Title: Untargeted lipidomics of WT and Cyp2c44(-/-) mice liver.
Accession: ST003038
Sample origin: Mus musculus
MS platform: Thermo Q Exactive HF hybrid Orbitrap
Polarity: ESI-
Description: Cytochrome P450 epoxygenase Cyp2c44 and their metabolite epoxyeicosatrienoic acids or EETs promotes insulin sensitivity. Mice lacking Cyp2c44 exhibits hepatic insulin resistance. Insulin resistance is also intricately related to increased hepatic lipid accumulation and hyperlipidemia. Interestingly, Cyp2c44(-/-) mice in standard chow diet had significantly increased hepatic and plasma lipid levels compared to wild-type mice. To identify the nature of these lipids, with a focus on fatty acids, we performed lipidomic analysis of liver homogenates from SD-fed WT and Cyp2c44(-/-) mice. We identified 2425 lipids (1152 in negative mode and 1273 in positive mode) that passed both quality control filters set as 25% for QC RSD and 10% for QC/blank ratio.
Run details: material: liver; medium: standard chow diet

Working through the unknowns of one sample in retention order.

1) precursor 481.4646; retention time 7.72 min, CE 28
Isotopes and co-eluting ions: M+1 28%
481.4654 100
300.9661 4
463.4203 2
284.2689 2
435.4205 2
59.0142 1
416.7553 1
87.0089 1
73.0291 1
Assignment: Fragments with one fitting formula: 87.0089 C3H3O3-, 73.0291 C3H5O2-, 59.0142 C2H3O2-.

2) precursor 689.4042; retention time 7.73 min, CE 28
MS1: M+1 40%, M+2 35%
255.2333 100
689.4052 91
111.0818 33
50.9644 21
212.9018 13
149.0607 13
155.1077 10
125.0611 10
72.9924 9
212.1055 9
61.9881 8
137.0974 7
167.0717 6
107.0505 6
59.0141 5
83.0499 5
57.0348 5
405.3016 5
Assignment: Candidate ion formulas, none certain: C36H62ClO10- 0.17; C37H57N2O10- 0.09. Fragments with one fitting formula: 155.1077 C9H15O2-, 137.0974 C9H13O-, 125.0611 C7H9O2-, 111.0818 C7H11O-, 107.0505 C7H7O-, 59.0141 C2H3O2-, 57.0348 C3H5O-.

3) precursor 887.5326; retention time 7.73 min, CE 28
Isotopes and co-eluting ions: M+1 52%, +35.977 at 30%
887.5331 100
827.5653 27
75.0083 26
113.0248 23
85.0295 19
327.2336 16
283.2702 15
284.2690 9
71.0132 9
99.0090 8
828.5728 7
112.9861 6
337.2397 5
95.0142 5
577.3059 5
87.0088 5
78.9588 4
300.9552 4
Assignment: Fragments with one fitting formula: 113.0248 C5H5O3-, 99.0090 C4H3O3-, 95.0142 C5H3O2-, 87.0088 C3H3O3-, 85.0295 C4H5O2-, 75.0083 C2H3O3-.

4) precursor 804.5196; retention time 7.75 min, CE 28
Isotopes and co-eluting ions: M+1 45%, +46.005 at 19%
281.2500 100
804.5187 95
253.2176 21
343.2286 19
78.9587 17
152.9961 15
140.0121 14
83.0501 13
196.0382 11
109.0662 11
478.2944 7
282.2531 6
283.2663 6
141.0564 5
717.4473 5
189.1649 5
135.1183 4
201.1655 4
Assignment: Likely the lipid PE 40:7;O (C45H76NO9P, [M-H]-).
Fragment ions: 78.9587: O3P-; 83.0501: C5H7O-; 109.0662: C7H9O-; 135.1183: C10H15-; 140.0121: C2H7NO4P-; 141.0564: C7H9O3-; 152.9961: C3H6O5P-; 189.1649: C14H21-; 196.0382: C5H11NO5P-; 201.1655: C15H21-; 253.2176: C16H29O2-; 281.2500: C18H33O2-; 343.2286: C22H31O3-; 478.2944: C23H45NO7P-; 804.5187: C45H75NO9P- precursor

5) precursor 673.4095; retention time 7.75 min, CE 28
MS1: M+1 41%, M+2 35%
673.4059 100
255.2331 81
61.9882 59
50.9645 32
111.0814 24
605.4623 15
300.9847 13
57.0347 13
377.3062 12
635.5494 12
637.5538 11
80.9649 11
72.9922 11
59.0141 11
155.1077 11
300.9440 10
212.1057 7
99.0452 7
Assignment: Fragments with one fitting formula: 155.1077 C9H15O2-, 111.0814 C7H11O-, 99.0452 C5H7O2-, 59.0141 C2H3O2-, 57.0347 C3H5O-.

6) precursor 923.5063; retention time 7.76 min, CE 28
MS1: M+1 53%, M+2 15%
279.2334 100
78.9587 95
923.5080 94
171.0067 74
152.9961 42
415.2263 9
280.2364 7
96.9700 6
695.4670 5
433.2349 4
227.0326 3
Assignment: Likely formula C45H82O15P2 ([M-H]-, ion C45H81O15P2-).
Candidates for C45H82O15P2 [M-H]-, with the chance of each: 0.20 CCCCCC=CCC=CCCCCCCCC(=O)OCC(COP(=O)(O)OCC(O)COP(=O)(O)OCC(O)CO)OC(=O)CCCCCCCC=CCC=CCCCCC (in silico); 0.09 CCCCCC=CCC=CCCCCCCCC(=O)OCC(O)COP(=O)(O)OCC(O)COP(=O)(O)OCC(O)COC(=O)CCCCCCCC=CCC=CCCCCC; 0.71 something else
Fragment ions: 78.9587: O3P-; 96.9700: H2O4P-; 152.9961: C3H6O5P-; 171.0067: C3H8O6P-; 279.2334: C18H31O2-; 415.2263: C21H36O6P-; 923.5080: C45H81O15P2- precursor

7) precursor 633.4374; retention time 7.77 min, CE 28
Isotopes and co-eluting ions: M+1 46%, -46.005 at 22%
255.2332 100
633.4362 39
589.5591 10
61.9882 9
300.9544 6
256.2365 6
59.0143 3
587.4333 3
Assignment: Ion formula probably C37H61O8-.
Fragment ions: 255.2332: C16H31O2-; 633.4362: C37H61O8- precursor

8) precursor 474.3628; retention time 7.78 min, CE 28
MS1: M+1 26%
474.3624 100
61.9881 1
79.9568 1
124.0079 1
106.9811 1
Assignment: Ion formula probably C26H52NO4S-.
Fragment ions: 106.9811: C2H3O3S-; 124.0079: C2H6NO3S-; 474.3624: C26H52NO4S- precursor

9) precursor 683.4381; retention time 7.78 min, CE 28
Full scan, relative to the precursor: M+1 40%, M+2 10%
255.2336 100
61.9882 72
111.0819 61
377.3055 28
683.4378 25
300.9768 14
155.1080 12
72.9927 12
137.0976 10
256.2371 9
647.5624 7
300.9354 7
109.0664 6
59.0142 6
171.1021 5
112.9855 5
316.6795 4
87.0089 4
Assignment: Ion formula probably C37H63O11-.
Fragment ions: 59.0142: C2H3O2-; 72.9927: C2HO3-; 109.0664: C7H9O-; 111.0819: C7H11O-; 137.0976: C9H13O-; 155.1080: C9H15O2-; 171.1021: C9H15O3-; 255.2336: C16H31O2-; 377.3055: C24H41O3-; 683.4378: C37H63O11- precursor

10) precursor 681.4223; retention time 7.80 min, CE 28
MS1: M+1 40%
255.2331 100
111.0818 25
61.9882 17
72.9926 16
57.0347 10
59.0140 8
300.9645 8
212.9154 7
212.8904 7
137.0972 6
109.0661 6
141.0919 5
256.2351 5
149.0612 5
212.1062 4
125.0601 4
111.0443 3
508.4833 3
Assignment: Fragments with one fitting formula: 137.0972 C9H13O-, 111.0818 C7H11O-, 109.0661 C7H9O-, 59.0140 C2H3O2-, 57.0347 C3H5O-.

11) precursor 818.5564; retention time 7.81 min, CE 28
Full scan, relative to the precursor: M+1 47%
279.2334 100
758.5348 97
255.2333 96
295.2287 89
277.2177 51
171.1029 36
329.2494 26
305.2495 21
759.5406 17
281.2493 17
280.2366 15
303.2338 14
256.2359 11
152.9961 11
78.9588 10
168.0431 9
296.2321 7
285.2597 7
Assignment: Likely formula C42H80NO9P ([M+HCOO]-, ion C43H81NO11P-).
Fragment ions: 78.9588: O3P-; 152.9961: C3H6O5P-; 168.0431: C4H11NO4P-; 171.1029: C9H15O3-; 255.2333: C16H31O2-; 277.2177: C18H29O2-; 279.2334: C18H31O2-; 281.2493: C18H33O2-; 285.2597: C21H33-; 295.2287: C18H31O3-; 303.2338: C20H31O2-; 305.2495: C20H33O2-; 329.2494: C22H33O2-; 758.5348: C41H77NO9P- (loss of C2H4O2)

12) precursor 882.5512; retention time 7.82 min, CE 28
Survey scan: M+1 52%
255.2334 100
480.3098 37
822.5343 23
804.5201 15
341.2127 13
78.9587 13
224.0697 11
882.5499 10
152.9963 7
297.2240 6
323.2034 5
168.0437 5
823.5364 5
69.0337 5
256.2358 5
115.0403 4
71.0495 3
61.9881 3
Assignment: Likely formula C46H80NO10P ([M+HCOO]-, ion C47H81NO12P-).
Fragment ions: 78.9587: O3P-; 115.0403: C5H7O3-; 152.9963: C3H6O5P-; 168.0437: C4H11NO4P-; 224.0697: C7H15NO5P-; 255.2334: C16H31O2-; 297.2240: C21H29O-; 323.2034: C22H27O2-; 341.2127: C22H29O3-; 480.3098: C23H47NO7P-; 804.5201: C45H75NO9P- (loss of C2H6O3); 882.5499: C47H81NO12P- precursor

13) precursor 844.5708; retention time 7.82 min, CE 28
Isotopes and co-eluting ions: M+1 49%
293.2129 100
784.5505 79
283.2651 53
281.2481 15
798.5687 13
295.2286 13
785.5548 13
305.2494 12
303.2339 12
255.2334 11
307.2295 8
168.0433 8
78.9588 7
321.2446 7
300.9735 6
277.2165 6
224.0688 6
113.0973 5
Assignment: Likely formula C44H82NO9P ([M+HCOO]-, ion C45H83NO11P-).
Fragment ions: 78.9588: O3P-; 113.0973: C7H13O-; 168.0433: C4H11NO4P-; 224.0688: C7H15NO5P-; 255.2334: C16H31O2-; 281.2481: C18H33O2-; 283.2651: C18H35O2-; 293.2129: C18H29O3-; 295.2286: C18H31O3-; 303.2339: C20H31O2-; 305.2494: C20H33O2-; 307.2295: C19H31O3-; 321.2446: C20H33O3-; 784.5505: C43H79NO9P- (loss of C2H4O2); 798.5687: C44H81NO9P- (loss of CH2O2)

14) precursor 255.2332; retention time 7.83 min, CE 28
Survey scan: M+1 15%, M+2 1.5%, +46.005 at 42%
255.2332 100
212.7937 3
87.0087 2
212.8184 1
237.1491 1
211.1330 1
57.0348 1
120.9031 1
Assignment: Ion formula probably C16H31O2-.

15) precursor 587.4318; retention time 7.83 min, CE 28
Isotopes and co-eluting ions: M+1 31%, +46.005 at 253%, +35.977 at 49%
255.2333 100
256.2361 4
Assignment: Ion formula probably C36H59O6-. This scan alone may not settle the call.
Fragment ions: 255.2333: C16H31O2-

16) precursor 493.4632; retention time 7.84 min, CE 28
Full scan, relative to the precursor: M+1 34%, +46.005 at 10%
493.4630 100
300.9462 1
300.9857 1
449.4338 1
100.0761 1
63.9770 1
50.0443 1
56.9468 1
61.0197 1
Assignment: Ion formula probably C32H61O3-. This scan alone may not settle the call.

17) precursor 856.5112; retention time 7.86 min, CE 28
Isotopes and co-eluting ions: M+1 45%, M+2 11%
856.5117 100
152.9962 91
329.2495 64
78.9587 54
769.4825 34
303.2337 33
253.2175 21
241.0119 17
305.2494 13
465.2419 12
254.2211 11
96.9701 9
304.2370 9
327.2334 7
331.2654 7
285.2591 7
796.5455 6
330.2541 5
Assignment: Likely the lipid PI 36:5 (C45H77O13P, [M-H]-). What was isolated is the M+1 isotope of that ion.

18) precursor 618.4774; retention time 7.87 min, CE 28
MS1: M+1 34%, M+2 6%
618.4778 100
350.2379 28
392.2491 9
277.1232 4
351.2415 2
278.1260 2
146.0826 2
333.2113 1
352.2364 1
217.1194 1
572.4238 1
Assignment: Likely formula C34H69NO6S ([M-H]-, ion C34H68NO6S-).
Candidates for C34H69NO6S [M-H]-, with the chance of each: 0.49 Sulfobacin A, CC(C)CCCCCCCCCCCC(O)CC(=O)NC(CS(=O)(=O)O)C(O)CCCCCCCCCCCC(C)C; 0.51 something else
Fragment ions: 146.0826: C6H12NO3-; 333.2113: C17H33O4S-; 350.2379: C17H36NO4S-; 392.2491: C19H38NO5S-; 618.4778: C34H68NO6S- precursor

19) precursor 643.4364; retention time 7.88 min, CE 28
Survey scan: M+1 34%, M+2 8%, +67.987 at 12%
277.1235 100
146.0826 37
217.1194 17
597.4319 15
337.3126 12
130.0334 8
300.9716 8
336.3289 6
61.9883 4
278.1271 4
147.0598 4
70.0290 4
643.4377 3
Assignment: Ion formula probably C34H63N2O7S-.
Fragment ions: 130.0334: C5H8NOS-; 146.0826: C6H12NO3-; 217.1194: C9H17N2O4-; 336.3289: C22H42NO-; 337.3126: C22H41O2-; 597.4319: C33H61N2O5S- (loss of CH2O2); 643.4377: C34H63N2O7S- precursor

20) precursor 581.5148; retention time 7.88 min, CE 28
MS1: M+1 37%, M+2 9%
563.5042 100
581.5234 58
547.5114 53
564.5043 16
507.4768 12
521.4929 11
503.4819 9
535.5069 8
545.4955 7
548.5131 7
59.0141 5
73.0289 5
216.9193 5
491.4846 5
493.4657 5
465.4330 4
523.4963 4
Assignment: Candidate ion formulas, none certain: C36H69O5- 0.96. Assuming C36H69O5-: assigned ions: 563.5042 C36H67O4-, 545.4955 C36H65O3-, 521.4929 C34H65O3-, 491.4846 C33H63O2-, 465.4330 C30H57O3-, 73.0289 C3H5O2-, 59.0141 C2H3O2-. Precursor loses H2O to 563.5042, C2H4O2 to 521.4929.

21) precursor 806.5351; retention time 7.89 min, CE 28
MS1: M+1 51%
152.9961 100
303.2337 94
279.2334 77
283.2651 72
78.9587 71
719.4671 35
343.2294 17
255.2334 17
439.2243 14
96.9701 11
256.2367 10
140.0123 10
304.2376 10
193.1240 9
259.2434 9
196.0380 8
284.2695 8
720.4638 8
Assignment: Likely the lipid PE 40:6;O (C45H78NO9P, [M-H]-).
Fragment ions: 78.9587: O3P-; 96.9701: H2O4P-; 140.0123: C2H7NO4P-; 152.9961: C3H6O5P-; 193.1240: C12H17O2-; 196.0380: C5H11NO5P-; 255.2334: C16H31O2-; 259.2434: C19H31-; 279.2334: C18H31O2-; 283.2651: C18H35O2-; 303.2337: C20H31O2-; 343.2294: C22H31O3-; 719.4671: C41H68O8P- (loss of C4H9NO); 720.4638: C40H67NO8P- (loss of C5H10O)

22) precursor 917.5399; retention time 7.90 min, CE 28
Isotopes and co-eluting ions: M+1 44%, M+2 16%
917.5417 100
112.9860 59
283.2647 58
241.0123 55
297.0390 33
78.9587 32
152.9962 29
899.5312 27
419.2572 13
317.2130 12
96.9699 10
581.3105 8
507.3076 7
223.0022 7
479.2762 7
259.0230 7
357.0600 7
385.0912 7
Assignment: Ion formula probably C47H82O15P-.
Fragment ions: 78.9587: O3P-; 96.9699: H2O4P-; 152.9962: C3H6O5P-; 223.0022: C6H8O7P-; 241.0123: C6H10O8P-; 259.0230: C6H12O9P-; 283.2647: C18H35O2-; 297.0390: C9H14O9P-; 317.2130: C20H29O3-; 357.0600: C11H18O11P-; 385.0912: C13H22O11P-; 419.2572: C21H40O6P-; 479.2762: C37H35-; 581.3105: C27H50O11P-; 899.5312: C47H80O14P- (loss of H2O); 917.5417: C47H82O15P- precursor

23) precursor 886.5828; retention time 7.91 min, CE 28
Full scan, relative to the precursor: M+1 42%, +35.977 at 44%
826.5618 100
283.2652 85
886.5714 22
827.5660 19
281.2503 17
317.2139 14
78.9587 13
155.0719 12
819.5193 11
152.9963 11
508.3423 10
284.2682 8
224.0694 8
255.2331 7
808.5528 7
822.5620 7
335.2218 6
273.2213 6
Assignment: Likely the lipid PC 38:4;O2 (C46H84NO10P, [M+HCOO]-).
Fragment ions: 78.9587: O3P-; 152.9963: C3H6O5P-; 155.0719: C8H11O3-; 224.0694: C7H15NO5P-; 255.2331: C16H31O2-; 283.2652: C18H35O2-; 317.2139: C20H29O3-; 508.3423: C25H51NO7P-; 808.5528: C45H79NO9P- (loss of C2H6O3); 819.5193: C46H76O10P- (loss of CH9NO2); 826.5618: C45H81NO10P- (loss of C2H4O2)

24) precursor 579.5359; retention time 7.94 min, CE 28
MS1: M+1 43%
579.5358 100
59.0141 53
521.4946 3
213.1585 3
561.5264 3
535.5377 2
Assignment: Candidate ion formulas, none certain: C37H71O4- 0.95. Top candidate: [M-H]- of C37H72O4. Assuming C37H71O4-: fragments: 561.5264 C37H69O3-, 521.4946 C34H65O3-, 59.0141 C2H3O2-.

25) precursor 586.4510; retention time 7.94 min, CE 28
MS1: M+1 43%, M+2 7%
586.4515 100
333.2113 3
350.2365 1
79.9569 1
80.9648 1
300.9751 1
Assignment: [M-H]- of C33H65NO5S; probably CCCCCCC=CCCCCCCCC(=O)NC(CS(=O)(=O)O)C(O)CCCCCCCCCCCCCC or a near isomer. Likely class: Fatty Acyls.
Candidates for C33H65NO5S [M-H]-, with the chance of each: 0.73 CCCCCCC=CCCCCCCCC(=O)NC(CS(=O)(=O)O)C(O)CCCCCCCCCCCCCC; 0.27 something else
Fragment ions: 80.9648: HO3S-; 333.2113: C17H33O4S-; 350.2365: C17H36NO4S-; 586.4515: C33H64NO5S- precursor
